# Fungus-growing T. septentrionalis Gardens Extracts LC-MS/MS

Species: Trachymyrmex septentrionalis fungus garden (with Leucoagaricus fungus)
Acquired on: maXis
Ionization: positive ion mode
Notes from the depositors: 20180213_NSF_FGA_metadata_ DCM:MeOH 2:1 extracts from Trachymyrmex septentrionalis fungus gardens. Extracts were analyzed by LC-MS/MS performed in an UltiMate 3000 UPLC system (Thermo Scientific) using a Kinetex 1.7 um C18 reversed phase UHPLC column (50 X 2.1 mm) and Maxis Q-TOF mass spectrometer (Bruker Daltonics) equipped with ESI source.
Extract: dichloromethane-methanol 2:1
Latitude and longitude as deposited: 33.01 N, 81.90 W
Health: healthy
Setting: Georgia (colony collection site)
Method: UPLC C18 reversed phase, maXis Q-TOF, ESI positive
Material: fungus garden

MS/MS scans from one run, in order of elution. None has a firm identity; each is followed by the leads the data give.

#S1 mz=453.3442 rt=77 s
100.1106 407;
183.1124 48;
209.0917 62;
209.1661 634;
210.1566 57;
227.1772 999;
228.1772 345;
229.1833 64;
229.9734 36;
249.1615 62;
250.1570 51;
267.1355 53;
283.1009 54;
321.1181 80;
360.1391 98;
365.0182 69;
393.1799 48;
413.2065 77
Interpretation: Ion formula probably C24H45N4O4+. This scan alone may not settle the call. Confidence 0.78.
Assigned peaks: 267.1355 C13H19N2O4+ loss of C11H26N2; 249.1615 C14H21N2O2+; 227.1772 C12H23N2O2+; 209.1661 C12H21N2O+; 209.0917 C10H13N2O3+; 183.1124 C9H15N2O2+

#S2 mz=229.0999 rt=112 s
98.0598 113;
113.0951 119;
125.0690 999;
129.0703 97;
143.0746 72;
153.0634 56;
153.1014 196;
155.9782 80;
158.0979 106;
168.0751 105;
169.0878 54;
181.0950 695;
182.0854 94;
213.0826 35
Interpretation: Composition C10H17N2O2S+; not identified further. This scan alone may not settle the call. Some main peaks are unassigned, so the spectrum may be mixed.

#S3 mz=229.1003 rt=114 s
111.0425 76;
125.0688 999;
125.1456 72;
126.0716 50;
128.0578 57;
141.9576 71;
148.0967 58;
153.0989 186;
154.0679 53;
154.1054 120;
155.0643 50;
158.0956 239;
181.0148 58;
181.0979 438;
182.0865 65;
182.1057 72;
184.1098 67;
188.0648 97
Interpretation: Composition C10H17N2O2S+; not identified further. This scan alone may not settle the call. Some main peaks are unassigned, so the spectrum may be mixed.

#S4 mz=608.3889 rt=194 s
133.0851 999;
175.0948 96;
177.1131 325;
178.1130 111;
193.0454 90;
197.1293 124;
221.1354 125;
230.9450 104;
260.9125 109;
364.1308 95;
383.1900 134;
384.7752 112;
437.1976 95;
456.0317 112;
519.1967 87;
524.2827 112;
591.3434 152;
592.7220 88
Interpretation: Best structure, with high confidence: HO-PEG13-OH, OCCOCCOCCOCCOCCOCCOCCOCCOCCOCCOCCOCCOCCO (C26H54O14, [M+NH4]+). This scan alone may not settle the call. Confidence 0.90.
Ranked candidates for C26H54O14 [M+NH4]+: 90% HO-PEG13-OH, OCCOCCOCCOCCOCCOCCOCCOCCOCCOCCOCCOCCOCCO; 10% none of these
Assigned peaks: 177.1131 C8H17O4+ (*CCOCCOCCOCCO); 133.0851 C6H13O3+ (*CCOCCOCCO)

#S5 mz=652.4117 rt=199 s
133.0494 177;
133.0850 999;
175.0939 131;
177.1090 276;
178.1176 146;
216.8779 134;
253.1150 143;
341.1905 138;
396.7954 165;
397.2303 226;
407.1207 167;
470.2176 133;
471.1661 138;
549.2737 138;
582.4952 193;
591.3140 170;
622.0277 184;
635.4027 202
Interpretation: Ion formula probably C28H62NO15+. This scan alone may not settle the call. Some main peaks are unassigned, so the spectrum may be mixed.

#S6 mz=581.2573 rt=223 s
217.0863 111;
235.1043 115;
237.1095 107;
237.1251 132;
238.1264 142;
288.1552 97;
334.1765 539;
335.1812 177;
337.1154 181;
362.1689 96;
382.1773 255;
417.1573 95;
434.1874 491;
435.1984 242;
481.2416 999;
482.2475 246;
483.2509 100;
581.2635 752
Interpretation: Likely formula C28H38N4O8 ([M+Na]+, ion C28H38N4NaO8+). Another ion of the same compound would help confirm this. Confidence 0.87.
Assigned peaks: 581.2635 C28H38N4NaO8+ precursor; 217.0863 C13H13O3+

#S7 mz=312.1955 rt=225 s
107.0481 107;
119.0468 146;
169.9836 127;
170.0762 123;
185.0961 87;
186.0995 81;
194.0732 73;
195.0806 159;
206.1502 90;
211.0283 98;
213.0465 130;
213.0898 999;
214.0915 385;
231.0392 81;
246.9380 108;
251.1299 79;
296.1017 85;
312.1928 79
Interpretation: Ion formula probably C20H26NO2+. Confidence 0.87.
Assigned peaks: 312.1928 C20H26NO2+ precursor; 213.0898 C14H13O2+ loss of C6H13N; 195.0806 C14H11O+ loss of C6H15NO; 185.0961 C13H13O+ loss of C7H13NO; 107.0481 C7H7O+

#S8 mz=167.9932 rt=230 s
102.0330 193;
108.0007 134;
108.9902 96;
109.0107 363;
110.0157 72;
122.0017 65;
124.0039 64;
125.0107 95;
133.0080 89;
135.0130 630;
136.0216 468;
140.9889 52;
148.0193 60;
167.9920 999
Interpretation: Tentative formulas, best first: C7H6NS2+ (score 0.96, explains 50%). If right, neutral C7H5NS2, [M+H]+. Assuming C7H6NS2+: main product ions: 136.0216 C7H6NS+, 109.0107 C6H5S+, 102.0330 C7H4N+. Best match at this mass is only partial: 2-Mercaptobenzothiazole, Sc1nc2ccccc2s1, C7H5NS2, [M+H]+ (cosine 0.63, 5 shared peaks).

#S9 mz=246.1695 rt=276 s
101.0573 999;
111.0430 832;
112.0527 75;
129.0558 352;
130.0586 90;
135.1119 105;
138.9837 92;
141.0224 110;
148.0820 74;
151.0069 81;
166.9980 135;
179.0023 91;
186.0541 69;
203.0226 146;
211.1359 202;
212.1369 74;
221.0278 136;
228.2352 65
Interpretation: Ion formula probably C12H24NO4+. Some main peaks are unassigned, so the spectrum may be mixed.

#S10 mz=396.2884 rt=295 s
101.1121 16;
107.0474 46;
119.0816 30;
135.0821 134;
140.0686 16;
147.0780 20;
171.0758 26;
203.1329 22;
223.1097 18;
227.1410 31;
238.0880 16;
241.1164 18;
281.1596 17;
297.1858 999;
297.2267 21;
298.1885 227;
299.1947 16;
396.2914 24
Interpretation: Ion formula probably C26H38NO2+. Confidence 0.84.
Assigned peaks: 396.2914 C26H38NO2+ precursor; 297.1858 C20H25O2+ loss of C6H13N

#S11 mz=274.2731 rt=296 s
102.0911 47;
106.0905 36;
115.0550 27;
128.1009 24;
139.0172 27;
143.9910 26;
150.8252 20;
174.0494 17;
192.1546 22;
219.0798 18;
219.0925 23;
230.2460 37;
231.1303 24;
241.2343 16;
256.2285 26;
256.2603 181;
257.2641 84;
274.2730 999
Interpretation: Likely formula C16H35NO2 ([M+H]+, ion C16H36NO2+).

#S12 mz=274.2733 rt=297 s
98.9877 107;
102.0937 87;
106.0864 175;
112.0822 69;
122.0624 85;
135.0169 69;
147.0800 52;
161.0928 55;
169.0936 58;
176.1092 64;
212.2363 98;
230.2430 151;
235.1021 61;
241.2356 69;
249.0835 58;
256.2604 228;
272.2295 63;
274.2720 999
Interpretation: Composition C16H36NO2+; not identified further.

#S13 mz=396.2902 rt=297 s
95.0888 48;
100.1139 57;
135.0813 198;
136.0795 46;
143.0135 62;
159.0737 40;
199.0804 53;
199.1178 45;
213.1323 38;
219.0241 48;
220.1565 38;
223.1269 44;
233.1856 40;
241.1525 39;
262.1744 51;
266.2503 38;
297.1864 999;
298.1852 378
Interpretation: Ion formula probably C26H38NO2+. Confidence 0.84.
Assigned peaks: 297.1864 C20H25O2+ loss of C6H13N; 135.0813 C9H11O+

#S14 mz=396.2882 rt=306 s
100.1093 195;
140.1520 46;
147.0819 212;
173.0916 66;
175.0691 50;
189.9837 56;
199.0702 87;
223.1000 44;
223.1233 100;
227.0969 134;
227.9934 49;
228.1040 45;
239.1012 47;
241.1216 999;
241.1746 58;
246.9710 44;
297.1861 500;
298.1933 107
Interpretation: Ion formula probably C26H38NO2+. Confidence 0.60.
Assigned peaks: 298.1933 C20H26O2+•; 297.1861 C20H25O2+ loss of C6H13N; 241.1216 C16H17O2+ loss of C10H21N

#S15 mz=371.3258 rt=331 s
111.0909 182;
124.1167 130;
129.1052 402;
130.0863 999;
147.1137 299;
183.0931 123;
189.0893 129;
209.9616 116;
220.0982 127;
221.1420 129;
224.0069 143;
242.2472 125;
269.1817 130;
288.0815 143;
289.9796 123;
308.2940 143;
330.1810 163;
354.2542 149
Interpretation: Composition C21H43N2O3+; not identified further.

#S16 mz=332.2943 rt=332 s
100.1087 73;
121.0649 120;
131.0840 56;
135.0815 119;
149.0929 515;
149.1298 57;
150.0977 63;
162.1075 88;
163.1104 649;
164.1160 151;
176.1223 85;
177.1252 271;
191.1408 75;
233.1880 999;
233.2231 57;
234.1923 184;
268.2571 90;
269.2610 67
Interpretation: Ion formula probably C22H38NO+. This scan alone may not settle the call.

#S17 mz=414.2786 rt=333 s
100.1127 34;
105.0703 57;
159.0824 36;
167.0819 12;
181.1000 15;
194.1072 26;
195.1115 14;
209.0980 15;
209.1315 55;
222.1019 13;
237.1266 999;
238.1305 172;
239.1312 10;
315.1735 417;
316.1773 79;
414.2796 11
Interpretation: Small ions: 105.0703 C8H9+. Tentative formulas, best first: C21H40N3O3S+ (score 0.10, explains 93%). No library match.

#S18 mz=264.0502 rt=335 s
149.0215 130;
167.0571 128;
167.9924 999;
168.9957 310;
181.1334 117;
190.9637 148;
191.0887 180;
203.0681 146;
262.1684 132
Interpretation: Likely formula C13H13NOS2 ([M+H]+, ion C13H14NOS2+). This scan alone may not settle the call. Confidence 0.71.
Ranked candidates for C13H13NOS2 [M+H]+: 29% 2-(1,3-benzothiazol-2-ylsulfanyl)cyclohexan-1-one, O=C1CCCCC1Sc1nc2ccccc2s1; 71% none of these
Assigned peaks: 167.9924 C7H6NS2+ loss of C6H8O

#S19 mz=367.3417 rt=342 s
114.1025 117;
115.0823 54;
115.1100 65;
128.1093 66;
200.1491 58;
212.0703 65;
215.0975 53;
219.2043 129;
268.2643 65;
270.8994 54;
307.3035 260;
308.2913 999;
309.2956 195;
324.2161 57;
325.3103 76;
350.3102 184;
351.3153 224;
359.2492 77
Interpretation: Likely formula C21H42N4O ([M+H]+, ion C21H43N4O+). Confidence 0.75.
Assigned peaks: 268.2643 C17H34NO+ loss of C4H9N3; 114.1025 C5H12N3+

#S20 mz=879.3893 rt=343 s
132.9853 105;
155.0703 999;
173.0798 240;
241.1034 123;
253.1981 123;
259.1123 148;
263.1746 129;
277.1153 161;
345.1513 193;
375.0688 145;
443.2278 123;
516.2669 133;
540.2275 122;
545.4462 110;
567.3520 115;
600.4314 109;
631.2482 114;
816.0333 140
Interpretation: Tentatively CC(O)CC(=O)OC(C)CC(=O)OC(C)CC(=O)OC(C)CC(=O)OC(C)CC(=O)OC(C)CC(=O)OC(C)CC(=O)OC(C)CC(=O)OC(C)CC(=O)OC(C)CC(=O)O (C40H62O21, [M+H]+). Class: Carboxylic acids and derivatives. This scan alone may not settle the call. Confidence 0.58.
Ranked candidates for C40H62O21 [M+H]+: 58% CC(O)CC(=O)OC(C)CC(=O)OC(C)CC(=O)OC(C)CC(=O)OC(C)CC(=O)OC(C)CC(=O)OC(C)CC(=O)OC(C)CC(=O)OC(C)CC(=O)OC(C)CC(=O)O; 42% none of these
Assigned peaks: 631.2482 C25H43O18+; 567.3520 C31H51O9+; 443.2278 C22H35O9+; 375.0688 C18H15O9+; 345.1513 C23H21O3+; 259.1123 C19H15O+; 173.0798 C8H13O4+; 155.0703 C8H11O3+

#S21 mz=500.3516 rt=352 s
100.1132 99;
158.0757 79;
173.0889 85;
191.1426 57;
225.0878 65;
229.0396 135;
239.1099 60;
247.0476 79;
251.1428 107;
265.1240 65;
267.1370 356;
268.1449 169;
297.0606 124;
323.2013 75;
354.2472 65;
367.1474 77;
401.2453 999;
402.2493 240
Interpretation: Small ions: 100.1132 C6H14N+. Formula: undetermined. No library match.

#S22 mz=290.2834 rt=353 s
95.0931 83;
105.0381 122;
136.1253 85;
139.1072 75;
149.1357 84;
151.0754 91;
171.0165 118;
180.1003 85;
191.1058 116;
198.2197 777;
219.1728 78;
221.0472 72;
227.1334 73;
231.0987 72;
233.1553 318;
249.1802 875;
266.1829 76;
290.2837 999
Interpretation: Ion formula probably C20H36N+.

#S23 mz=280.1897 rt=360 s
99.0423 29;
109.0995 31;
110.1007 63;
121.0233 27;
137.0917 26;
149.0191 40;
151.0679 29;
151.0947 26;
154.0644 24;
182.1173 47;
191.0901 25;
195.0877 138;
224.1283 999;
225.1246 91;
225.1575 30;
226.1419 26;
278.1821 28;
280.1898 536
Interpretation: Likely formula C16H25NO3 ([M+H]+, ion C16H26NO3+). This scan alone may not settle the call. Confidence 0.84.
Assigned peaks: 280.1898 C16H26NO3+ precursor; 224.1283 C12H18NO3+ loss of C4H8; 195.0877 C10H13NO3+•; 182.1173 C10H16NO2+ loss of C6H10O

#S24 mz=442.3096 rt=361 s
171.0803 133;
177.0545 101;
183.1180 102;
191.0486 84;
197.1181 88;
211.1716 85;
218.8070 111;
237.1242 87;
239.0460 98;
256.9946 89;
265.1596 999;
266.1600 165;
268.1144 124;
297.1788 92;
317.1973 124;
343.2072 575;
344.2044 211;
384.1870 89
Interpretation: Ion formula probably C31H40NO+. This scan alone may not settle the call. Confidence 0.80.
Assigned peaks: 343.2072 C25H27O+ loss of C6H13N; 265.1596 C19H21O+ loss of C12H19N; 183.1180 C14H15+; 171.0803 C12H11O+

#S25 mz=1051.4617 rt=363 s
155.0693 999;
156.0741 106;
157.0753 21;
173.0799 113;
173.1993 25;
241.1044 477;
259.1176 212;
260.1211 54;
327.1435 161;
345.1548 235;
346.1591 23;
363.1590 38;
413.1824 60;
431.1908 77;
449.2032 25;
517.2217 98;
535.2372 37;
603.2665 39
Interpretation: Likely formula C48H74O25 ([M+H]+, ion C48H75O25+). Class: Carboxylic acids and derivatives. Confidence 0.79.
Ranked candidates for C48H74O25 [M+H]+: 17% CC(O)CC(=O)OC(C)CC(=O)OC(C)CC(=O)OC(C)CC(=O)OC(C)CC(=O)OC(C)CC(=O)OC(C)CC(=O)OC(C)CC(=O)OC(C)CC(=O)OC(C)CC(=O)OC(C)CC(=O)OC(C)CC(=O)O (in silico); 83% none of these
Assigned peaks: 517.2217 C31H33O7+; 431.1908 C20H31O10+; 413.1824 C20H29O9+; 345.1548 C16H25O8+; 327.1435 C16H23O7+; 259.1176 C12H19O6+; 173.0799 C8H13O4+; 155.0693 C8H11O3+
